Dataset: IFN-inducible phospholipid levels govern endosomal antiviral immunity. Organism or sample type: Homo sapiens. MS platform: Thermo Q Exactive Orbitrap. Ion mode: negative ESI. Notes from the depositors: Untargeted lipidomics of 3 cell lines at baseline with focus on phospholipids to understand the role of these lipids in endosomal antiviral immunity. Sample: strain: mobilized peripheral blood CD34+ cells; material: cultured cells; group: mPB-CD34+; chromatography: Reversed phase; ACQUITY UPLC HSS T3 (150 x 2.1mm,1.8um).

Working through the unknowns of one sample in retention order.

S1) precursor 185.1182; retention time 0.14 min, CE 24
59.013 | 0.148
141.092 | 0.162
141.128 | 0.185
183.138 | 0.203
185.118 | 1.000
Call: Tentative composition C10H17O3-. This scan alone may not settle the call. The spectrum may be mixed.
Candidates for C10H18O3 [M-H]-, with the chance of each: 2-Oxodecanoic acid, CCCCCCCCC(=O)C(=O)O, p=7%; 3,3,4-trimethyl-2-oxoheptanoic acid, CCCC(C)C(C)(C)C(=O)C(=O)O, p=4%; CC(O)C=CC(CC(=O)O)C(C)C (in silico), p=4%; something else, p=85%
Fragment ions: 59.013 = C2H3O2-; 141.092 = C8H13O2-; 141.128 = C9H17O-; 185.118 = C10H17O3- (precursor)

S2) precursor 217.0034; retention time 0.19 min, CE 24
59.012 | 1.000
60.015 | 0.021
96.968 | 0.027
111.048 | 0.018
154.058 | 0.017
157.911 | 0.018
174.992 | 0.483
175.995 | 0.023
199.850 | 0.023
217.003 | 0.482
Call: Mass differences fit C2H2O to 174.992. Tentative formulas, best first: C4H11O6P2-, score 0.53; C5H5N4O4S-, score 0.42. If right, neutral C4H12O6P2, [M-H]-. Assuming C4H11O6P2-: main product ions: 174.992 C2H9O5P2-, 59.012 C2H3O2-. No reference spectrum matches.

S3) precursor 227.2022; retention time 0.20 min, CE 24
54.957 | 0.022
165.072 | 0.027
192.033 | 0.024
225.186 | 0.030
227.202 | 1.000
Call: Tentative composition C14H27O2-.

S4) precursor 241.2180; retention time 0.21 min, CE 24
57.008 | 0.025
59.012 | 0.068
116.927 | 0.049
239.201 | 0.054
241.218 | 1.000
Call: Tentative composition C15H29O2-.

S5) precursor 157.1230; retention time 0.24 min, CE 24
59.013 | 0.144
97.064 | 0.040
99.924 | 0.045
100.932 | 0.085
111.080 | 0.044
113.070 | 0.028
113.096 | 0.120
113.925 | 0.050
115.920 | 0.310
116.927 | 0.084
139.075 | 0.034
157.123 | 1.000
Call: No confident formula. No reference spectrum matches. The spectrum may be mixed.

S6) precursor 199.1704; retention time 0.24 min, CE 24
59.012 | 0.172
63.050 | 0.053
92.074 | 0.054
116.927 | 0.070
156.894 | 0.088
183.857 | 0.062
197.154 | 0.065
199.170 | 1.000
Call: Tentative composition C12H23O2-.

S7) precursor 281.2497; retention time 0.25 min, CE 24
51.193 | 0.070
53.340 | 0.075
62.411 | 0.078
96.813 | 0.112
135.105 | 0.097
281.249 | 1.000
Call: Tentative composition C18H33O2-. This scan alone may not settle the call.

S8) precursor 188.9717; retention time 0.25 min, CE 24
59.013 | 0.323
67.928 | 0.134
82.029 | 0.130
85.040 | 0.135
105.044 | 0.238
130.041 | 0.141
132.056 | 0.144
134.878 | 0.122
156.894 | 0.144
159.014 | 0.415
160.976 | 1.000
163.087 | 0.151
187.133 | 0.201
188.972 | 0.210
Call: Mass differences fit CO to 160.976. No confident formula. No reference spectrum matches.

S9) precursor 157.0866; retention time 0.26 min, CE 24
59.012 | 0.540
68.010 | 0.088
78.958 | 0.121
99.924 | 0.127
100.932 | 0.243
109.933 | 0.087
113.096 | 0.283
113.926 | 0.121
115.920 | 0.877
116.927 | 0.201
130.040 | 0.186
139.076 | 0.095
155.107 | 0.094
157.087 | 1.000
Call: Mass differences fit CO2 to 113.096. No confident formula. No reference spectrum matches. The spectrum may be mixed.

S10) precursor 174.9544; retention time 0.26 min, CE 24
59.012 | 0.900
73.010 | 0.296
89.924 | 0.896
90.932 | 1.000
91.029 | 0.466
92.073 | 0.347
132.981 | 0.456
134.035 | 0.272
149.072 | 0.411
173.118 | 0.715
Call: Reads as inorganic or metal-containing ion. This scan alone may not settle the call. The spectrum may be mixed.

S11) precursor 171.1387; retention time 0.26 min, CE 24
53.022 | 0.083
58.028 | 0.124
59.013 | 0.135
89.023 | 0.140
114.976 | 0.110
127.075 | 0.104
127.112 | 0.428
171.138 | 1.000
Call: Tentative composition C10H19O2-. This scan alone may not settle the call. The spectrum may be mixed.
Fragment ions: 59.013 = C2H3O2-; 127.112 = C8H15O-; 171.138 = C10H19O2- (precursor)

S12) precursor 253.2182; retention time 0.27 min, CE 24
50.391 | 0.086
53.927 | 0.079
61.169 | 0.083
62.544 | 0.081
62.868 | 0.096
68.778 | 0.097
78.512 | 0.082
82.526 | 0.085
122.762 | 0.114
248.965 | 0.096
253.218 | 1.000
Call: Tentative composition C16H29O2-. This scan alone may not settle the call.

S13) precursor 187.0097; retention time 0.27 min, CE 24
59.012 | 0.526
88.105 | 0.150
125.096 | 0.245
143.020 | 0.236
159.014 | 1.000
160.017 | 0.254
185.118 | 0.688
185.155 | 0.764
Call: Mass differences fit CO to 159.014, CO2 to 143.020. No confident formula. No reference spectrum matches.

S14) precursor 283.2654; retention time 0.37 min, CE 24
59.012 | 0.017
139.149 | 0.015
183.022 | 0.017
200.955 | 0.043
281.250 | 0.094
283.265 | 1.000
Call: Likely formula C18H36O2 ([M-H]-, ion C18H35O2-).

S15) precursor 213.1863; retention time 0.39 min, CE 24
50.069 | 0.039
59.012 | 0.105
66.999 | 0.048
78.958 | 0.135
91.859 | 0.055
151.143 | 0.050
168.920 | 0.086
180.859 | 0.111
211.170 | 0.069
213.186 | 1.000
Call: Tentative composition C13H25O2-. This scan alone may not settle the call. The spectrum may be mixed.
